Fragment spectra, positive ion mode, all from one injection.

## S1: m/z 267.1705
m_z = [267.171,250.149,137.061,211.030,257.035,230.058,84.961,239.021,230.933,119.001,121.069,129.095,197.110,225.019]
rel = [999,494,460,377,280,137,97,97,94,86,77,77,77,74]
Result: Best ion formula, uncertain: C14H23N2O3+. RT 54 s.

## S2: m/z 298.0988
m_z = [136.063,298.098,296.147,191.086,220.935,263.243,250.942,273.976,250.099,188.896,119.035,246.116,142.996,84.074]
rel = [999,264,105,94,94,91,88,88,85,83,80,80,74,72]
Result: C11H16N5O3S+; most likely C11H15N5O3S as [M+H]+. No structure assigned. This scan alone may not settle the call. (p = 0.76). RT 61 s.
Structure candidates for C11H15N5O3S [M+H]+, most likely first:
- 5'-methylthioadenosine, CSCC1OC(n2cnc3c(N)ncnc32)C(O)C1O (7%)
- CSC1C(O)C(CO)OC1n1cnc2c(N)ncnc21 (6%)
- 2-(6-aminopurin-9-yl)-5-(1-sulfanylethyl)oxolane-3,4-diol, CC(S)C1OC(n2cnc3c(N)ncnc32)C(O)C1O (3%)
- not listed (84%)
Peak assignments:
- m/z 119.035 C5H3N4+
- m/z 136.063 C5H6N5+
- m/z 298.098 C11H16N5O3S+ precursor

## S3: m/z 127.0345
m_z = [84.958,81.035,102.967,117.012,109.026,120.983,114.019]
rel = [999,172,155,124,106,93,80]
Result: Unknown. RT 73 s.

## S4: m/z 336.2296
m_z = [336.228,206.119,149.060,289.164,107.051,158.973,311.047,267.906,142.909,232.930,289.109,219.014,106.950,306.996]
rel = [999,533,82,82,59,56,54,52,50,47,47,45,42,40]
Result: C18H30N3O3+; most likely C18H29N3O3 as [M+H]+. No structure assigned. Class: Phenols. This scan alone may not settle the call. (p = 0.92). RT 80 s.
Structure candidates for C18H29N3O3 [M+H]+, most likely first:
- CC(=O)NCCCCNCCCNC(=O)CCc1ccc(O)cc1 (in silico) (20%)
- not listed (80%)
Peak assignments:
- m/z 149.060 C9H9O2+
- m/z 206.119 C12H16NO2+
- m/z 336.228 C18H30N3O3+ precursor

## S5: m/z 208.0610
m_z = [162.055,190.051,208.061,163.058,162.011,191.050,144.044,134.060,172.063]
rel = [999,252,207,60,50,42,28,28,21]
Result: C10H10NO4+; most likely C10H9NO4 as [M+H]+. No structure assigned. This scan alone may not settle the call. (p = 0.88). RT 90 s.
Peak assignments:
- m/z 162.055 C9H8NO2+
- m/z 190.051 C10H8NO3+
- m/z 208.061 C10H10NO4+ precursor

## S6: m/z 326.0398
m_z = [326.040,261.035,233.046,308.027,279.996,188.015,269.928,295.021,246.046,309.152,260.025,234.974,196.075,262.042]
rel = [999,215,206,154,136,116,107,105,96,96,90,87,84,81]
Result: Best ion formula, uncertain: C11H12N5O3S2+. This scan alone may not settle the call. RT 92 s.

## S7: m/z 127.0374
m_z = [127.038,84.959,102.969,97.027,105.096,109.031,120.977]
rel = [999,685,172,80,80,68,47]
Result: Reads as inorganic or metal-containing ion. (p = 0.80). RT 96 s.

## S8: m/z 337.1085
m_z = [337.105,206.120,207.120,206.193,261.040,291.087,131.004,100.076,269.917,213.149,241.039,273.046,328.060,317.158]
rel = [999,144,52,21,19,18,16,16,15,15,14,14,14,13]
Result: Best ion formula, uncertain: C18H18NaO5+. Another ion of the same compound would help confirm this. RT 97 s.

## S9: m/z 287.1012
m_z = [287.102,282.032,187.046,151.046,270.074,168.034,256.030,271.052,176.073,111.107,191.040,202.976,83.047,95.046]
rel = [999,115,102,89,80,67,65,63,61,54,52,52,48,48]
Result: The ion is C13H16N2NaO4+. Another ion of the same compound would help confirm this. RT 99 s.

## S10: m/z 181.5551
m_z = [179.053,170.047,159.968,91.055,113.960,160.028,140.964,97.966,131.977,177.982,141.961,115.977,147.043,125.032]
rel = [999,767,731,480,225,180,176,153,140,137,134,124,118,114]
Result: No annotation. RT 103 s.

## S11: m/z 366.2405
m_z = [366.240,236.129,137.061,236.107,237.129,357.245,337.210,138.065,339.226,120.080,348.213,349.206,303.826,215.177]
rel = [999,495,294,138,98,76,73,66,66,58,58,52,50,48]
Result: C19H32N3O4+; most likely C19H31N3O4 as [M+H]+. No structure assigned. This scan alone may not settle the call. (p = 0.90). RT 112 s.
Structure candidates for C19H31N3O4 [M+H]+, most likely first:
- COc1cc(CCC(=O)NCCCNCCCCNC(C)=O)ccc1O (in silico) (18%)
- not listed (82%)
Peak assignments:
- m/z 120.080 C8H10N+
- m/z 137.061 C8H9O2+
- m/z 215.177 C11H23N2O2+
- m/z 236.129 C13H18NO3+
- m/z 237.129 C17H17O+
- m/z 337.210 C18H29N2O4+
- m/z 339.226 C18H31N2O4+
- m/z 366.240 C19H32N3O4+ precursor

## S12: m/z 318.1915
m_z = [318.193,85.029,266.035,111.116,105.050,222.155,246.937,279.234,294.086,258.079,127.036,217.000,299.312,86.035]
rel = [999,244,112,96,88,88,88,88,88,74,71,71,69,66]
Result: The ion is C15H28NO6+. This scan alone may not settle the call. RT 128 s.

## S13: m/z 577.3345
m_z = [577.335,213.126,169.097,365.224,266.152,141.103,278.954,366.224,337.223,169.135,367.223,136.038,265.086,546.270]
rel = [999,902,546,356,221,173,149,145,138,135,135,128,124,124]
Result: C28H45N6O7+; most likely C28H44N6O7 as [M+H]+. No structure assigned. Class: Polypeptides. This scan alone may not settle the call. (p = 0.90). RT 129 s.
Structure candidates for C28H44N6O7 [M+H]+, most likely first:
- CC(N)C(=O)N1CCCC1C(=O)N1CCCC1C(=O)NC(C(=O)N1CCCC1C(=O)N1CCCC1C(=O)O)C(C)C (in silico) (17%)
- not listed (83%)
Peak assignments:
- m/z 136.038 C7H6NO2+
- m/z 141.103 C7H13N2O+
- m/z 169.097 C8H13N2O2+
- m/z 265.086 C17H13O3+
- m/z 365.224 C23H29N2O2+
- m/z 577.335 C28H45N6O7+ precursor

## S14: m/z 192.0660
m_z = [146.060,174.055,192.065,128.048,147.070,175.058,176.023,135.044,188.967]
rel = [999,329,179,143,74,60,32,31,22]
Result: [M+H]+ of C10H9NO3, probably (2-oxo-2,3-dihydro-1H-indol-3-yl)acetic acid, O=C(O)CC1C(O)=Nc2ccccc21. (p = 0.77). RT 129 s.
Structure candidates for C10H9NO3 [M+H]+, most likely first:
- (2-oxo-2,3-dihydro-1H-indol-3-yl)acetic acid, O=C(O)CC1C(O)=Nc2ccccc21 (77%)
- 4-hydroxy-1,2-dihydroquinoline-2-carboxylic acid, O=C(O)C1C=C(O)c2ccccc2N1 (3%)
- not listed (20%)
Peak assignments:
- m/z 146.060 C9H8NO+
- m/z 174.055 C10H8NO2+
- m/z 192.065 C10H10NO3+ precursor

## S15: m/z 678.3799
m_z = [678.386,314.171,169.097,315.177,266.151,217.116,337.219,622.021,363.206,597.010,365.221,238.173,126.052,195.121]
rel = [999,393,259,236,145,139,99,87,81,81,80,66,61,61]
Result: C32H52N7O9+; most likely C32H51N7O9 as [M+H]+. No structure assigned. This scan alone may not settle the call. (p = 0.79). RT 132 s.
Structure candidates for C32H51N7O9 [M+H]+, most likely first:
- CC(N)C(=O)N1CCCC1C(=O)N1CCCC1C(=O)NC(C(=O)N1CCCC1C(=O)N1CCCC1C(=O)NC(C(=O)O)C(C)O)C(C)C (in silico) (14%)
- not listed (86%)
Peak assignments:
- m/z 169.097 C8H13N2O2+
- m/z 678.386 C32H52N7O9+ precursor

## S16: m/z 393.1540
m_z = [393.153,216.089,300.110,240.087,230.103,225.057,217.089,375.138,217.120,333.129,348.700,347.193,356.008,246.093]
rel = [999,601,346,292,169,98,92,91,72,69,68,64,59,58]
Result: C16H21N6O6+; most likely C16H20N6O6 as [M+H]+. No structure assigned. This scan alone may not settle the call. (p = 0.71). RT 136 s.
Structure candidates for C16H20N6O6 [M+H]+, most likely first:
- COC(=O)NC(C(=O)OC)C(O)Cc1c(C)nc2n(C)c3nc[nH]c3c(=O)n12 (28%)
- not listed (72%)
Peak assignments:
- m/z 216.089 C10H10N5O+
- m/z 217.120 C10H13N6+
- m/z 300.110 C14H14N5O3+
- m/z 333.129 C14H17N6O4+
- m/z 375.138 C16H19N6O5+
- m/z 393.153 C16H21N6O6+ precursor

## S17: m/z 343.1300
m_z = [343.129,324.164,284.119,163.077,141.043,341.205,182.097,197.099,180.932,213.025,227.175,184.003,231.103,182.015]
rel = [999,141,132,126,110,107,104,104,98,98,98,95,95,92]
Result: Best ion formula, uncertain: C18H19N2O5+. This scan alone may not settle the call. RT 137 s.

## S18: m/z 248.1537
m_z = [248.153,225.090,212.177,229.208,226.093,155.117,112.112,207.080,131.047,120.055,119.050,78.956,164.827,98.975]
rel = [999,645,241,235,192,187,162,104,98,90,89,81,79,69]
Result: Mass differences fit HCl to 212.177. By mass alone: 112.112 C7H14N+. RT 140 s.

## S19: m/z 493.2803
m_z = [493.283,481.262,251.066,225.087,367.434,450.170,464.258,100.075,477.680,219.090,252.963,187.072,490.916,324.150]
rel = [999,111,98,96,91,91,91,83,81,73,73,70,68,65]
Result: Best ion formula, uncertain: C28H37N4O4+. This scan alone may not settle the call. RT 148 s.

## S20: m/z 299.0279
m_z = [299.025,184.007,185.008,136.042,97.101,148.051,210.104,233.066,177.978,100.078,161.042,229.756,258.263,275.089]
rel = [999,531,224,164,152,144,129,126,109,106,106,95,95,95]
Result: The ion is C10H11N4O3S2+. This scan alone may not settle the call. RT 149 s.

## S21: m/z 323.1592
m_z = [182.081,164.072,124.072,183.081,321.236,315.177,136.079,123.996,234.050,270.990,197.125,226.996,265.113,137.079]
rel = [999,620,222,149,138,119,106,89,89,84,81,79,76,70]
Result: Best ion formula, uncertain: C16H23N2O5+. This scan alone may not settle the call. RT 158 s.

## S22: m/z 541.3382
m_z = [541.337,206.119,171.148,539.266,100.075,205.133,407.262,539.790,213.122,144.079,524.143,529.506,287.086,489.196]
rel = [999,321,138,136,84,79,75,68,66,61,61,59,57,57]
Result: Best ion formula, uncertain: C30H45N4O5+. This scan alone may not settle the call. (p = 0.78). RT 163 s.
Peak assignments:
- m/z 100.075 C5H10NO+
- m/z 171.148 C9H19N2O+
- m/z 205.133 C12H17N2O+
- m/z 206.119 C12H16NO2+
- m/z 213.122 C10H17N2O3+
- m/z 407.262 C27H35O3+
- m/z 541.337 C30H45N4O5+ precursor

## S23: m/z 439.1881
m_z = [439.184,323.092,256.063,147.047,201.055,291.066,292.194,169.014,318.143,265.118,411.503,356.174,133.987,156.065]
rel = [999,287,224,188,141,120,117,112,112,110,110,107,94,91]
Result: Best ion formula, uncertain: C24H27N2O6+. This scan alone may not settle the call. (p = 0.75). RT 164 s.
Peak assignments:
- m/z 156.065 C7H10NO3+
- m/z 169.014 C7H5O5+
- m/z 201.055 C12H9O3+
- m/z 256.063 C14H10NO4+
- m/z 265.118 C13H17N2O4+
- m/z 291.066 C18H11O4+
- m/z 323.092 C19H15O5+
- m/z 439.184 C24H27N2O6+ precursor

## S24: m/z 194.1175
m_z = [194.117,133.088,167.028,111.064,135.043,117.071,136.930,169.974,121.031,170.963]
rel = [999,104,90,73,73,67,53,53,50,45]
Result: C11H16NO2+; most likely C11H15NO2 as [M+H]+. No structure assigned. RT 168 s.

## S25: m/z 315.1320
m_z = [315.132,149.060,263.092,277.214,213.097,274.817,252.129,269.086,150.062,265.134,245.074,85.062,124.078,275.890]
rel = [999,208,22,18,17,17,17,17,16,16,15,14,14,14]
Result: No annotation. RT 172 s.

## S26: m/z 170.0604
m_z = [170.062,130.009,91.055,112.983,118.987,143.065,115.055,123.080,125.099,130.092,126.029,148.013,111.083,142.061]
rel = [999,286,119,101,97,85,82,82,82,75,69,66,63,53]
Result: By mass alone: 115.055 C9H7+, 91.055 C7H7+. Possible markers: 91.055 (benzyl or tropylium). RT 173 s.

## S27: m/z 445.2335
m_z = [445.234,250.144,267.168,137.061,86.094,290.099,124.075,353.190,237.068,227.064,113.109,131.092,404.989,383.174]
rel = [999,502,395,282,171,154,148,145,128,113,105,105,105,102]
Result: Best ion formula, uncertain: C24H33N2O6+. This scan alone may not settle the call. RT 187 s.

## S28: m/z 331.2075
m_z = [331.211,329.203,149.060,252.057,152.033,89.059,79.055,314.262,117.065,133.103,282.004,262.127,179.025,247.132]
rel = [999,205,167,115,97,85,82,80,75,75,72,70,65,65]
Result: By mass alone: 117.065 C4H9N2O2+, 89.059 C4H9O2+, 79.055 C6H7+. Possible markers: 89.059 (polyethylene glycol unit). RT 190 s.

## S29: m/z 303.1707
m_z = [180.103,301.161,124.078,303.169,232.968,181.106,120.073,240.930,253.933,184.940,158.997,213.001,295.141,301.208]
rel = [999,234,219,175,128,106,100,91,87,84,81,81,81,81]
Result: C17H23N2O3+; most likely C17H22N2O3 as [M+H]+. No structure assigned. This scan alone may not settle the call. (p = 0.85). RT 193 s.
Peak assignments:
- m/z 180.103 C10H14NO2+
- m/z 303.169 C17H23N2O3+ precursor

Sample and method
Species: Homo sapiens
Acquired on: impact
Study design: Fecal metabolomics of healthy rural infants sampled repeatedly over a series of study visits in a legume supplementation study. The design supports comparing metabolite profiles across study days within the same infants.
Material: feces
Clinical group: healthy
Extract: ethanol-water (9:1)
Time: day 0
Method: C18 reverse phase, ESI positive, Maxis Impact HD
Data set: Malawi Legume Study
